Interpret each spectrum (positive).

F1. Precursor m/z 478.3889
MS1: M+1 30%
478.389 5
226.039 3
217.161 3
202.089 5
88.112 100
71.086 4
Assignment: Best ion formula, uncertain: C29H52NO4+. Class: Steroids and steroid derivatives. Elutes at 1277 s. Energy setting: 21.
Peak assignments: 478.389 C29H52NO4+ (precursor); 88.112 C5H14N+; 71.086 C5H11+

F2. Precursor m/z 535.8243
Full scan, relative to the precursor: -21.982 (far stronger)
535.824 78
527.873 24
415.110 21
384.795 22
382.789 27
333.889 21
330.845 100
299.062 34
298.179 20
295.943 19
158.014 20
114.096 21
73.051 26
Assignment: Likely inorganic or metal-containing ion. A better scan would help confirm this. Elutes at 1274 s. Energy setting: 21.

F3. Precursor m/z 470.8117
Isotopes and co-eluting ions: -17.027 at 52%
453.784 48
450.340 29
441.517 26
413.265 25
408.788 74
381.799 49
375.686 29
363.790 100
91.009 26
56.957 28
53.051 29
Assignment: Likely inorganic or metal-containing ion. Elutes at 1292 s. Energy setting: 21.

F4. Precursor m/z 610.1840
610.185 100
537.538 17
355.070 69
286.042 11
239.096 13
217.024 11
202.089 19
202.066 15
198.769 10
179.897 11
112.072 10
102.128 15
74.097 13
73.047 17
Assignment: Likely siloxane background ion. A better scan would help confirm this. Elutes at 1284 s. Energy setting: 21.

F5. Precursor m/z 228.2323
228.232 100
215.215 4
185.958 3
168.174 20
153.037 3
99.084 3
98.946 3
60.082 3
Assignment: Composition C14H30NO+; not identified further. A better scan would help confirm this. Elutes at 1287 s. Energy setting: 21.
Peak assignments: 228.232 C14H30NO+ (precursor); 168.174 C11H22N+; 60.082 C3H10N+

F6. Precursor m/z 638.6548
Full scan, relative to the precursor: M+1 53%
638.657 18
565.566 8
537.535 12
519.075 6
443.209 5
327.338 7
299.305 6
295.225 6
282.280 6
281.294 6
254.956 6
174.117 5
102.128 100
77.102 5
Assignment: Formula candidates: C40H84N3O2+, score 0.30. Elutes at 1295 s. Energy setting: 21.

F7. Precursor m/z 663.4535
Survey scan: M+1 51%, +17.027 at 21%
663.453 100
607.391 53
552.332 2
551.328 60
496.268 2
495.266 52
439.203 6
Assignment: Likely Tris(2,4-di-tert-butylphenyl)phosphate, CC(C)(C)c1ccc(OP(=O)(Oc2ccc(C(C)(C)C)cc2C(C)(C)C)Oc2ccc(C(C)(C)C)cc2C(C)(C)C)c(C(C)(C)C)c1 (C42H63O4P, [M+H]+). Class: Organic phosphoric acids and derivatives. Elutes at 1279 s. Energy setting: 21.
Possible structures for C42H63O4P [M+H]+ (probability): Tris(2,4-di-tert-butylphenyl)phosphate, CC(C)(C)c1ccc(OP(=O)(Oc2ccc(C(C)(C)C)cc2C(C)(C)C)Oc2ccc(C(C)(C)C)cc2C(C)(C)C)c(C(C)(C)C)c1, p=0.81; none of these, p=0.19
Peak assignments: 663.453 C42H64O4P+ (precursor); 607.391 C38H56O4P+; 551.328 C34H48O4P+; 495.266 C30H40O4P+; 439.203 C26H32O4P+

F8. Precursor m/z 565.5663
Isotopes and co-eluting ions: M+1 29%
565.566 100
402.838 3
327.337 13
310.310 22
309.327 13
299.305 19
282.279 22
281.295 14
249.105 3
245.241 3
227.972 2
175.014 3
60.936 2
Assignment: Likely N-[2-(hexadecanoylamino)ethyl]octadecanamide, CCCCCCCCCCCCCCCCCC(=O)NCCNC(=O)CCCCCCCCCCCCCCC or a close isomer (C36H72N2O2, [M+H]+). Elutes at 1272 s. Energy setting: 21.
Possible structures for C36H72N2O2 [M+H]+ (probability): N-[2-(hexadecanoylamino)ethyl]octadecanamide, CCCCCCCCCCCCCCCCCC(=O)NCCNC(=O)CCCCCCCCCCCCCCC, p=0.72; none of these, p=0.28
Peak assignments: 565.566 C36H73N2O2+ (precursor); 327.337 C20H43N2O+; 310.310 C20H40NO+; 309.327 C20H41N2+; 299.305 C18H39N2O+; 282.279 C18H36NO+; 281.295 C18H37N2+

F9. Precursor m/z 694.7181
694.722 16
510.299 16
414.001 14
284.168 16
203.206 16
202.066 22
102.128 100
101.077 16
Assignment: Formula candidates: C44H92N3O2+, score 0.16. Elutes at 1273 s. Energy setting: 21.

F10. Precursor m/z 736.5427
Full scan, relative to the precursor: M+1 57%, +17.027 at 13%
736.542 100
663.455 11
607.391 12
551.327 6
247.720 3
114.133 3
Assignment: Best ion formula, uncertain: C51H71NNaO+. Elutes at 1272 s. Energy setting: 21.
Peak assignments: 736.542 C51H71NNaO+ (precursor); 663.455 C47H60NaO+; 607.391 C43H52NaO+; 551.327 C39H44NaO+

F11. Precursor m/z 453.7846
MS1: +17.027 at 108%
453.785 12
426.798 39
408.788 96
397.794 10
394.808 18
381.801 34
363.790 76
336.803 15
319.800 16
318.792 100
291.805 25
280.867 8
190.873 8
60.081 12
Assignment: Likely inorganic or metal-containing ion. Elutes at 1294 s. Energy setting: 21.

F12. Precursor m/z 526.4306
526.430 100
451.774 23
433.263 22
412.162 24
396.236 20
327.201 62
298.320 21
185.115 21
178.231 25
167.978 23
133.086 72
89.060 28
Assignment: Best ion formula, uncertain: C27H60NO8+. The call may need more than this one scan. Elutes at 1286 s. Energy setting: 21.

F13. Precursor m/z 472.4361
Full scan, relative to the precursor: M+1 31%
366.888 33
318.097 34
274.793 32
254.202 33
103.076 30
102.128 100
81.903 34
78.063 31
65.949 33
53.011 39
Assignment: Best ion formula, uncertain: C28H58NO4+. A better scan would help confirm this. Some main peaks are unassigned, so the spectrum may be mixed. Elutes at 1294 s. Energy setting: 21.

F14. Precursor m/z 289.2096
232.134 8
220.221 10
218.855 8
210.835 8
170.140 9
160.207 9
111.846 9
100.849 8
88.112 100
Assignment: No annotation. Elutes at 1290 s. Energy setting: 21.

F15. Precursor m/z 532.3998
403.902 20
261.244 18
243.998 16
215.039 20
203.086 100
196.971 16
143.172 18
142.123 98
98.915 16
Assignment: Best ion formula, uncertain: C32H54NO5+. A better scan would help confirm this. The spectrum may be mixed. Elutes at 1276 s. Energy setting: 21.
Peak assignments: 203.086 C16H11+; 142.123 C8H16NO+

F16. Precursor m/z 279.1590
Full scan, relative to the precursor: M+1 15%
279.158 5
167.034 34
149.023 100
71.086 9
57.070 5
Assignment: Tentatively MEHP, CCCCC(CC)COC(=O)c1ccccc1C(=O)O (C16H22O4, [M+H]+). Elutes at 1293 s. Energy setting: 21.
Possible structures for C16H22O4 [M+H]+ (probability): MEHP, CCCCC(CC)COC(=O)c1ccccc1C(=O)O, p=0.67; Octyl hydrogen phthalate, CCCCCCCCOC(=O)c1ccccc1C(=O)O, p=0.04; none of these, p=0.29
Peak assignments: 279.158 C16H23O4+ (precursor); 167.034 C8H7O4+; 149.023 C8H5O3+; 71.086 C5H11+; 57.070 C4H9+

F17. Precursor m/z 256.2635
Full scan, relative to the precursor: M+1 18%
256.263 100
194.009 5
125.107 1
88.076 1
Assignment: Composition C16H34NO+; not identified further. Possibly formed in the source. Elutes at 1276 s. Energy setting: 21.

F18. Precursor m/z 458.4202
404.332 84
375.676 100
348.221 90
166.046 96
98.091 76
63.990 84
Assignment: Best ion formula, uncertain: C27H56NO4+. A better scan would help confirm this. Some main peaks are unassigned, so the spectrum may be mixed. Elutes at 1283 s. Energy setting: 21.

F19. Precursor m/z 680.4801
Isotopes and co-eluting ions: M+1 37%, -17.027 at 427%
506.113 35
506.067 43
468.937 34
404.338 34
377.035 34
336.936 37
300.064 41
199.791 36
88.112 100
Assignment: Composition C42H67NO4P+; not identified further. Another ion of the same compound would help confirm this. Elutes at 1294 s. Energy setting: 21.

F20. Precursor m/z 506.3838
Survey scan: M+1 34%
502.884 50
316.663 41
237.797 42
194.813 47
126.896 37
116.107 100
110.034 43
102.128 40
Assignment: Best ion formula, uncertain: C30H52NO5+. Some main peaks are unassigned, so the spectrum may be mixed. Elutes at 1291 s. Energy setting: 21.

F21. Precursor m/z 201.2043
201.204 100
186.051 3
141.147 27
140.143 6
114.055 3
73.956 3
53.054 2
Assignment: Composition C12H26NO+; not identified further. The selected precursor is its M+1 isotope peak. Elutes at 1269 s. Energy setting: 21.

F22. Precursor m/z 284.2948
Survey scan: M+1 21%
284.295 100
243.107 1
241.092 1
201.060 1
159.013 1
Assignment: Best ion formula, uncertain: C18H38NO+. A better scan would help confirm this. Elutes at 1279 s. Energy setting: 21.

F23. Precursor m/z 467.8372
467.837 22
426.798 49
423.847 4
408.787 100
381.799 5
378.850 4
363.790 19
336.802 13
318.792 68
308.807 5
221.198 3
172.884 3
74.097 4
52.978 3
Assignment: Likely inorganic or metal-containing ion. Elutes at 1274 s. Energy setting: 21.

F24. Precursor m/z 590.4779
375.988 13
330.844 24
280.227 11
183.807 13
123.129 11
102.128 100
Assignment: Best ion formula, uncertain: C36H64NO5+. Elutes at 1290 s. Energy setting: 21.
Peak assignments: 280.227 C17H30NO2+; 102.128 C6H16N+

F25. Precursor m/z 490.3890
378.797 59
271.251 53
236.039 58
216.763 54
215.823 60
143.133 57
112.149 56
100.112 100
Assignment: Best ion formula, uncertain: C30H52NO4+. Some main peaks are unassigned, so the spectrum may be mixed. Elutes at 1288 s. Energy setting: 21.

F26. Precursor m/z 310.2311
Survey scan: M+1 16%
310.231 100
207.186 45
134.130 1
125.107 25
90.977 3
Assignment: Best ion formula, uncertain: C17H32N3S+. Elutes at 1277 s. Energy setting: 21.
Possible structures for C17H31N3S [M+H]+ (probability): N,N'-dicyclohexylthiomorpholine-4-carboximidamide, C1CCC(N=C(NC2CCCCC2)N2CCSCC2)CC1, p=0.46; none of these, p=0.54
Peak assignments: 310.231 C17H32N3S+ (precursor); 207.186 C13H23N2+; 125.107 C7H13N2+

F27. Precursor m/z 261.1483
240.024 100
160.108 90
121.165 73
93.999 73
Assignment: Best ion formula, uncertain: C16H21O3+. A better scan would help confirm this. Elutes at 1290 s. Energy setting: 21.

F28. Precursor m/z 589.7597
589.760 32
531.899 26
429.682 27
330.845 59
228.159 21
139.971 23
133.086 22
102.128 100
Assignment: No annotation. The spectrum may be mixed. Elutes at 1285 s. Energy setting: 21.

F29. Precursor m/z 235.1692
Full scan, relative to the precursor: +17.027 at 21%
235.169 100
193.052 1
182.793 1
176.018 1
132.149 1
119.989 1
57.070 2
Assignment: Best ion formula, uncertain: C15H23O2+. Elutes at 1277 s. Energy setting: 21.

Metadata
Species: Homo sapiens; human cytomegalovirus
Instrument: Thermo Orbitrap Exploris 240
Material: cultured primary fibroblast cells
Treatment: HCMV infection with vehicle (water)
Strain: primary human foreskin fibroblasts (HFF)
Method: positive mode, reversed phase C18
Time: 72 hours post infection
Run details: dna synthesis inhibtor: H20 Time
Study: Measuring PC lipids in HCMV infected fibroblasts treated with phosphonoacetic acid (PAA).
